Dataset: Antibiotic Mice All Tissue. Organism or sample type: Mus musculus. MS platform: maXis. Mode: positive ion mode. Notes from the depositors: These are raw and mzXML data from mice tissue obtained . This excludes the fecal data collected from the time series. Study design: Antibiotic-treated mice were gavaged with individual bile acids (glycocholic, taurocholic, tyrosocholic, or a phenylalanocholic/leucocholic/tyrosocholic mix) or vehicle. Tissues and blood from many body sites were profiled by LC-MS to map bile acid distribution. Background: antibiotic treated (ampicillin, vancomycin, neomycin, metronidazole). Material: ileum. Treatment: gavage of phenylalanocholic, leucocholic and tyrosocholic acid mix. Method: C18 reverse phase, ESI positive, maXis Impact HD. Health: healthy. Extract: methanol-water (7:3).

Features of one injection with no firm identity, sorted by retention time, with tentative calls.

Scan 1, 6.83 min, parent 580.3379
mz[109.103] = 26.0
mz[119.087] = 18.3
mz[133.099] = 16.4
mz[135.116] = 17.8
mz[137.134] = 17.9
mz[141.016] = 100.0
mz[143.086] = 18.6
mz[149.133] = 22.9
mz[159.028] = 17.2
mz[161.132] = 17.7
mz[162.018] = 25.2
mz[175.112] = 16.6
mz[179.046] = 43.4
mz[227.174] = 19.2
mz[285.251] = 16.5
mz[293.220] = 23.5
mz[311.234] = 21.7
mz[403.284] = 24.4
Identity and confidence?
Low-mass fragments fit 161.132 C12H17+, 149.133 C11H17+.

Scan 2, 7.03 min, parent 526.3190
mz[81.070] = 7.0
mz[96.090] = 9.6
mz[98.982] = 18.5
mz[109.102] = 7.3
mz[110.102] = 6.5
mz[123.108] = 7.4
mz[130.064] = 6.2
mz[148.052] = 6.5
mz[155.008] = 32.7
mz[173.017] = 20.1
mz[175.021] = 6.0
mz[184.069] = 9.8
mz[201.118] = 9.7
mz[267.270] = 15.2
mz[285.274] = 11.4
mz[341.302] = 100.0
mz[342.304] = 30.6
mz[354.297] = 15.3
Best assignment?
Low-mass fragments fit 109.102 C8H13+, 81.070 C6H9+.

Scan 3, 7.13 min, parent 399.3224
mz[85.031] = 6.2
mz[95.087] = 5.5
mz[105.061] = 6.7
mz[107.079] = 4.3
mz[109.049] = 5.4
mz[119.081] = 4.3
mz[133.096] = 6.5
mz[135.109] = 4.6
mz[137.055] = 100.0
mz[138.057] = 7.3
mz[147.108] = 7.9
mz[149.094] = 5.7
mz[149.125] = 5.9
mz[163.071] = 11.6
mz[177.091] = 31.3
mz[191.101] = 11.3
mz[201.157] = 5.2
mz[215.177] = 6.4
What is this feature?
Ion formula probably C27H43O2+. A better scan would help confirm this. Much of the strong signal is not assigned to this ion.

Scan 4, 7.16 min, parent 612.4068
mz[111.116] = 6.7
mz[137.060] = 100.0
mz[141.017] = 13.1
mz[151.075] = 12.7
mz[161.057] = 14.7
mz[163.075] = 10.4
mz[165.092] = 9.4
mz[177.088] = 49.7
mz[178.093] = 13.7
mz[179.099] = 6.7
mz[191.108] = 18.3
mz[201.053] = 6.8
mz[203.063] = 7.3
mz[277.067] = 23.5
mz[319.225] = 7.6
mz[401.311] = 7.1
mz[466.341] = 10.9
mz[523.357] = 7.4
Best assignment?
Ion C33H58NO9+, likely [M+NH4]+ of C33H54O9; structure open. Class: Prenol lipids. A better scan would help confirm this.
Assigned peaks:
523.357 = C30H51O7+
319.225 = C20H31O3+
277.067 = C14H13O6+
201.053 = C12H9O3+
191.108 = C12H15O2+
163.075 = C10H11O2+
151.075 = C9H11O2+
141.017 = C6H5O4+
137.060 = C8H9O2+
111.116 = C8H15+

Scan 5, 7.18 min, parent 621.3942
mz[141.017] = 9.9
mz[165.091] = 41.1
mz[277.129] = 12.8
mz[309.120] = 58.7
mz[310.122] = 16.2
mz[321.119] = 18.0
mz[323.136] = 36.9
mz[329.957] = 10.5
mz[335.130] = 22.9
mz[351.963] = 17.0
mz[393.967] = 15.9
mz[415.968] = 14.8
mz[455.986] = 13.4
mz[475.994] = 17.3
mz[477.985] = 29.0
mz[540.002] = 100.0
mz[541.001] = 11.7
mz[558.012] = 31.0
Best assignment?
Ion formula probably C31H59NO9P+. The selected precursor is its M+1 isotope peak.

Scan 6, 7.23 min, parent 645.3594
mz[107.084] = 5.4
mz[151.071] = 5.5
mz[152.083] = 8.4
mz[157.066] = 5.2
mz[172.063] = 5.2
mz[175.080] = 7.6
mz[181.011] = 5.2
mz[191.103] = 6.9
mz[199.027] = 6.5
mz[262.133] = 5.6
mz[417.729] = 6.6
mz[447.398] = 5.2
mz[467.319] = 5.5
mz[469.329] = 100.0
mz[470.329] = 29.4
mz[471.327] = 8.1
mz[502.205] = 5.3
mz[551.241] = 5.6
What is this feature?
Ion formula probably C34H54NaO10+. A better scan would help confirm this.
Assigned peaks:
467.319 = C23H47O9+
191.103 = C10H16NaO2+
151.071 = C7H12NaO2+

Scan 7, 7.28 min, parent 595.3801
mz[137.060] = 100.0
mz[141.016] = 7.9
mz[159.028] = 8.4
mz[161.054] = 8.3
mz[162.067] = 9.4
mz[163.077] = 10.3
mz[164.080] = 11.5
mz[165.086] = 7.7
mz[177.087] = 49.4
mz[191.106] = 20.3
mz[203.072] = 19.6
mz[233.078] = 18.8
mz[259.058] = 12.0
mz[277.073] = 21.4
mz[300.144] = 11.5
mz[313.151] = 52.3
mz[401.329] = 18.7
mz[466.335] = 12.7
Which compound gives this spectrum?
Ion formula probably C33H55O9+. This ion alone may not settle the call.

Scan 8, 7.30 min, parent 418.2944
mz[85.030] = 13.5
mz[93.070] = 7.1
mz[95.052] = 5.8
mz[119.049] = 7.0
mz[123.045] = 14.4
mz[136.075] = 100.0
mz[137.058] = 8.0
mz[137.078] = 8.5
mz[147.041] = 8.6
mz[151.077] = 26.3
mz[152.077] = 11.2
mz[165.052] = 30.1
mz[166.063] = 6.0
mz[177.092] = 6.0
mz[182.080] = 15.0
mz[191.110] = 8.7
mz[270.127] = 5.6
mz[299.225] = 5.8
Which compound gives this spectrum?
Likely the lipid FA 16:1 amide of tyrosine (C25H39NO4, [M+H]+).
Assigned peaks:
182.080 = C9H12NO3+
177.092 = C11H13O2+
136.075 = C8H10NO+
123.045 = C7H7O2+
119.049 = C8H7O+
93.070 = C7H9+

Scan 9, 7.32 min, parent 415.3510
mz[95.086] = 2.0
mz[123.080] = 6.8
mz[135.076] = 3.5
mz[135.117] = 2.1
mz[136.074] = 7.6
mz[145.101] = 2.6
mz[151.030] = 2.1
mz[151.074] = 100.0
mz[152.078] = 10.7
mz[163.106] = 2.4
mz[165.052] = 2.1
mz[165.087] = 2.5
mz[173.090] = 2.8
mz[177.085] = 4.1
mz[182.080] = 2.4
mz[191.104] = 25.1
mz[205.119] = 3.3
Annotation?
Ranked ion formulas (unconfirmed): C23H47N2O4+ (score 0.59, explains 91%); C28H47O2+ (score 0.21, explains 47%). Top candidate: [M+H]+ of C23H46N2O4. Under C23H47N2O4+: main product ions: 191.104 C12H15O2+, 177.085 C6H13N2O4+, 151.074 C9H11O2+, 136.074 C8H10NO+, 123.080 C8H11O+.

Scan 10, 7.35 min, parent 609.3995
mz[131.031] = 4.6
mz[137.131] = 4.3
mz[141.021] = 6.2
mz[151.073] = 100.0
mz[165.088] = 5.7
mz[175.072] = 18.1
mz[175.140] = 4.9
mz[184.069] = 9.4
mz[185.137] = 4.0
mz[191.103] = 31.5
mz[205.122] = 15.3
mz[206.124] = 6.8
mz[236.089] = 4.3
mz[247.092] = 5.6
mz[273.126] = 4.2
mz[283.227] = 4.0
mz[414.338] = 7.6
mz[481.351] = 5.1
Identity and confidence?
Ion C34H57O9+, likely [M+H]+ of C34H56O9; structure open. A better scan would help confirm this.
Assigned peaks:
481.351 = C28H49O6+
283.227 = C17H31O3+
273.126 = C20H17O+
205.122 = C13H17O2+
151.073 = C9H11O2+
137.131 = C10H17+

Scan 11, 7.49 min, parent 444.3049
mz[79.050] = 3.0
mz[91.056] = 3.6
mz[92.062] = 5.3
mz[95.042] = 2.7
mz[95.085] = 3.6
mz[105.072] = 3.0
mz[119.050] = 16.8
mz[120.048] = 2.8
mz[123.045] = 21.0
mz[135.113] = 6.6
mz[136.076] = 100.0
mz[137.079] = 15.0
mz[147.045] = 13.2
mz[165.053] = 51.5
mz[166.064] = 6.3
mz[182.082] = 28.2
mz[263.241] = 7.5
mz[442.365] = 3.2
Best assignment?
A weak lead: FA 18:2 amide of tyrosine, C27H41NO4, [M+H]+.
Assigned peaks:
182.082 = C9H12NO3+
166.064 = C12H8N+
165.053 = C9H9O3+
147.045 = C9H7O2+
136.076 = C8H10NO+
123.045 = C7H7O2+

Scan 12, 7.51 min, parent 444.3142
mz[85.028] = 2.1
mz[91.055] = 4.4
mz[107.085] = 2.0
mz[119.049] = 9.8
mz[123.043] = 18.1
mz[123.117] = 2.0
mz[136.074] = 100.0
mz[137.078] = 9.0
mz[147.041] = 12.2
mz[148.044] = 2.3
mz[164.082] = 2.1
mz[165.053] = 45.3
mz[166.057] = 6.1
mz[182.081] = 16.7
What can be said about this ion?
A weak lead: FA 18:2 amide of tyrosine, C27H41NO4, [M+H]+.
Assigned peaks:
182.081 = C9H12NO3+
165.053 = C9H9O3+
136.074 = C8H10NO+
123.043 = C7H7O2+
119.049 = C8H7O+
91.055 = C7H7+

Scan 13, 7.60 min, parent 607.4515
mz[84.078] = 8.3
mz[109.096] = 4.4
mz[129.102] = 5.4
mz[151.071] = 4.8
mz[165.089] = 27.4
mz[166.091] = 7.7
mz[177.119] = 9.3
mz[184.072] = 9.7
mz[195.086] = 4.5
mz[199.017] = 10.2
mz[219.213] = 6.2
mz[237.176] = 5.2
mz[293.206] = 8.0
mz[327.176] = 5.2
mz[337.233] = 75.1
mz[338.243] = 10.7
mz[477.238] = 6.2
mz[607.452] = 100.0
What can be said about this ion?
Ion formula probably C34H64NaO7+.
Assigned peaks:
607.452 = C34H64NaO7+ precursor
293.206 = C16H30NaO3+
195.086 = C7H15O6+
151.071 = C7H12NaO2+

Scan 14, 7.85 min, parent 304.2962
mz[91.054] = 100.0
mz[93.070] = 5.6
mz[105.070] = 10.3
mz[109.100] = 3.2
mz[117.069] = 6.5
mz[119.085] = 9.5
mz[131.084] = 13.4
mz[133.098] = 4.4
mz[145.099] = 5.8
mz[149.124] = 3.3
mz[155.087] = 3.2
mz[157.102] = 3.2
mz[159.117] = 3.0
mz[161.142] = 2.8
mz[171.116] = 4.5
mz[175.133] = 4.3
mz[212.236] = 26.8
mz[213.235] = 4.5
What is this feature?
Ion formula probably C21H38N+. Class: Benzene and substituted derivatives.
Assigned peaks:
212.236 = C14H30N+
131.084 = C10H11+
119.085 = C9H11+
117.069 = C9H9+
105.070 = C8H9+
93.070 = C7H9+
91.054 = C7H7+

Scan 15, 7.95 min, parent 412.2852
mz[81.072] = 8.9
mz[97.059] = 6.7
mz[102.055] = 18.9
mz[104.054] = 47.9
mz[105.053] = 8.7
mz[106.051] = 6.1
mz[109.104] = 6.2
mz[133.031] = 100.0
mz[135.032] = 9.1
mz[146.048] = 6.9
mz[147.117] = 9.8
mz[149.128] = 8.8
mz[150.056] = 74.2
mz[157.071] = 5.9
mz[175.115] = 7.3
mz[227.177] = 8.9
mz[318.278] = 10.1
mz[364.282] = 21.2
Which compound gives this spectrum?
A weak lead: FA 18:2 amide of methionine, C23H41NO3S, [M+H]+.
Assigned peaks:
364.282 = C22H38NO3+
175.115 = C9H19OS+
150.056 = C8H8NO2+
147.117 = C11H15+
133.031 = C5H9O2S+
106.051 = C3H8NO3+
105.053 = C4H9O3+
104.054 = C4H10NS+
102.055 = C4H8NO2+

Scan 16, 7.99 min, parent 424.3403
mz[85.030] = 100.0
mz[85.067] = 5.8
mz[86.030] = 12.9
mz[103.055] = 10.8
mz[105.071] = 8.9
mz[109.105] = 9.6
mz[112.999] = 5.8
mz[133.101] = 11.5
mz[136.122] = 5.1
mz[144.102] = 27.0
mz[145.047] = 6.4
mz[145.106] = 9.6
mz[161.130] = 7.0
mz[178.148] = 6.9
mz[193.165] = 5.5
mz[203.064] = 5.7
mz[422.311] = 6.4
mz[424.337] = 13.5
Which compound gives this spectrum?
Ion formula C25H46NO4+; adduct and structure open. Much of the strong signal is not assigned to this ion.

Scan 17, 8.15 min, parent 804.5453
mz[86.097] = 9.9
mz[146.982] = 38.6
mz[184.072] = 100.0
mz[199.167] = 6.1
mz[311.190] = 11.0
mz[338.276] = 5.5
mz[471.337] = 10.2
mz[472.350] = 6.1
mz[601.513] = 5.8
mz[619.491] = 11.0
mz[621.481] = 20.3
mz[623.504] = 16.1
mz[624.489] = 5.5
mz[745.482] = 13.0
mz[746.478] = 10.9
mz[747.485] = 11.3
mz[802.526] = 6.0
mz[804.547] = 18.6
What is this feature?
Ion C46H79NO8P+, likely [M+H]+ of C46H78NO8P; structure open. Class: Glycerophospholipids. A better scan would help confirm this.
Assigned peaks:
804.547 = C46H79NO8P+ precursor
746.478 = C42H69NO8P+
745.482 = C43H70O8P+
472.350 = C26H51NO4P+
199.167 = C12H23O2+
184.072 = C5H15NO4P+
86.097 = C5H12N+

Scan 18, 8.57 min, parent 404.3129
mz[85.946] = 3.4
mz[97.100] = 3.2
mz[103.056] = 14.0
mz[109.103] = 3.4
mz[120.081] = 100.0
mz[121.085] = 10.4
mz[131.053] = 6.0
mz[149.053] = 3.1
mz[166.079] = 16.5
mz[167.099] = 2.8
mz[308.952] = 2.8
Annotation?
[M+H]+ of C25H41NO3; probably Phe-C16:0, CCCCCCCCCCCCCCCC(=O)NC(Cc1ccccc1)C(=O)O or a near isomer. Class: Carboxylic acids and derivatives.
Chance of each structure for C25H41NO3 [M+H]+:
Phe-C16:0, CCCCCCCCCCCCCCCC(=O)NC(Cc1ccccc1)C(=O)O 0.78
none of these 0.22
Assigned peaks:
120.081 = C8H10N+

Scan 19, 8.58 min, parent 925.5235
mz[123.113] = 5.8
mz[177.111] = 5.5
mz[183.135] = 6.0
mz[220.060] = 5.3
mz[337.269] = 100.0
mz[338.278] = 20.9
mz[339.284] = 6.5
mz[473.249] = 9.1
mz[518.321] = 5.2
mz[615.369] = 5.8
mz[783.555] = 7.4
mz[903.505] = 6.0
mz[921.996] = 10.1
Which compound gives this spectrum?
[M+H]+ of C45H82O15P2; a weak lead is CCCCCC=CCC=CCCCCCCCC(=O)OCC(O)COP(=O)(O)OCC(O)COP(=O)(O)OCC(O)COC(=O)CCCCCCCC=CCC=CCCCCC or something close to it. A better scan would help confirm this.
Chance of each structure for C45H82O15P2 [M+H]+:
CCCCCC=CCC=CCCCCCCCC(=O)OCC(O)COP(=O)(O)OCC(O)COP(=O)(O)OCC(O)COC(=O)CCCCCCCC=CCC=CCCCCC 0.25
DLCL 36:4, CCCCCC=CC=CCCCCCCCCC(=O)OCC(O)COP(=O)(O)OCC(O)COP(=O)(O)OCC(O)COC(=O)CCCCCCCCC=CC=CCCCCC 0.04
CCC=CC=CC=CCCCCCCCCCC(=O)OCC(O)COP(=O)(O)OCC(O)COP(=O)(O)OCC(O)COC(=O)CCCCCCCCCC=CCCCCCC 0.03
CCC=CCC=CCC=CCCCCCCCC(=O)OCC(O)COP(=O)(O)OCC(O)COP(=O)(O)OCC(O)COC(=O)CCCCCCCC=CCCCCCCCC 0.03
CCC=CCC=CCC=CCCCCCCCC(=O)OCC(O)COP(=O)(O)OCC(O)COP(=O)(O)OCC(O)COC(=O)CCCCCCCCCC=CCCCCCC 0.03
none of these 0.62
Assigned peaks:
337.269 = C21H37O3+
177.111 = C8H17O4+

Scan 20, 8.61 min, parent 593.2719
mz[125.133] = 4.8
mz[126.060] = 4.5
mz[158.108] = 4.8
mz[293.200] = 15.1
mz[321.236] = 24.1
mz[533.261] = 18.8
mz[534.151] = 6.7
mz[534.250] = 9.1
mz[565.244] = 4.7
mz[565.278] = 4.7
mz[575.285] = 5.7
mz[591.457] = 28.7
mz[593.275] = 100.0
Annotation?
Mass differences fit CO to 565.278, C2H4 to 565.244. Low-mass fragments fit 125.133 C9H17+.

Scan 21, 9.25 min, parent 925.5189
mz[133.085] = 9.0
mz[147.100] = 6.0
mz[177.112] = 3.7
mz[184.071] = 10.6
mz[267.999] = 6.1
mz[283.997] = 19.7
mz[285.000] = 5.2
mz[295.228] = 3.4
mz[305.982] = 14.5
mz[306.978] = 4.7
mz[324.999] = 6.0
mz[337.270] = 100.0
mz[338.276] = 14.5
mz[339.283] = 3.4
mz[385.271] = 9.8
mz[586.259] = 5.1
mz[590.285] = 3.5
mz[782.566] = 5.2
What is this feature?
[M+H]+ of C45H82O15P2; a weak lead is CCCCCC=CCC=CCCCCCCCC(=O)OCC(O)COP(=O)(O)OCC(O)COP(=O)(O)OCC(O)COC(=O)CCCCCCCC=CCC=CCCCCC or something close to it.
Chance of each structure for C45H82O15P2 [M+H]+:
CCCCCC=CCC=CCCCCCCCC(=O)OCC(O)COP(=O)(O)OCC(O)COP(=O)(O)OCC(O)COC(=O)CCCCCCCC=CCC=CCCCCC 0.45
DLCL 36:4, CCCCCC=CC=CCCCCCCCCC(=O)OCC(O)COP(=O)(O)OCC(O)COP(=O)(O)OCC(O)COC(=O)CCCCCCCCC=CC=CCCCCC 0.03
none of these 0.52
Assigned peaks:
337.270 = C21H37O3+
147.100 = C7H15O3+
133.085 = C6H13O3+

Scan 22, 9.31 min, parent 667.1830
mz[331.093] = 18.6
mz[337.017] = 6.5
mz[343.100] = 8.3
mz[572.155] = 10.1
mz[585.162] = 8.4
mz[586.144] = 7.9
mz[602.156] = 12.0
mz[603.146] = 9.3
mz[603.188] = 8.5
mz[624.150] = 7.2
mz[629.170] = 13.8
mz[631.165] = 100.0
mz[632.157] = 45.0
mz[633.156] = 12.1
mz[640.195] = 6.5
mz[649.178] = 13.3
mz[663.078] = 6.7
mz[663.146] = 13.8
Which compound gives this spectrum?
Mass differences fit H2O to 649.178, 2 H2O to 631.165.

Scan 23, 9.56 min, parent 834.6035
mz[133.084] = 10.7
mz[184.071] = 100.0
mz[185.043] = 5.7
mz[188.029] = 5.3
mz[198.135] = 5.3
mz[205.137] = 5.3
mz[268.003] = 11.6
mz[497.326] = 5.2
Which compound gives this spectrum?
A weak lead: PC 40:6, C48H84NO8P, [M+H]+. A better scan would help confirm this.
Assigned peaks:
185.043 = C8H9O5+
184.071 = C5H15NO4P+

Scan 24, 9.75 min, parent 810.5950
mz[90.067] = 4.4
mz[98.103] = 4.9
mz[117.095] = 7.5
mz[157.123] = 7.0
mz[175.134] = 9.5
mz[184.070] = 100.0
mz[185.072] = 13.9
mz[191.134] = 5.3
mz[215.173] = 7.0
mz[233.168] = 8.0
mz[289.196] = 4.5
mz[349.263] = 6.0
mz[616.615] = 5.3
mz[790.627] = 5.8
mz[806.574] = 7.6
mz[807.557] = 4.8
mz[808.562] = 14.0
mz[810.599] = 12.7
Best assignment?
Ion formula probably C46H85NO8P+.

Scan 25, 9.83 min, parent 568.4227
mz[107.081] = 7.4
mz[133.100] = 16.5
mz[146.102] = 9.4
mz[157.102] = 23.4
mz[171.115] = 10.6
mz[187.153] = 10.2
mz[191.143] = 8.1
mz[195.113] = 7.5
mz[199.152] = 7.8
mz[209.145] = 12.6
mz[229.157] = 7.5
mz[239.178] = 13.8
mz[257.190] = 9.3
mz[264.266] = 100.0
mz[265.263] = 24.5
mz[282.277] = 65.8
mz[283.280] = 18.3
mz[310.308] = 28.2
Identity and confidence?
No annotation.
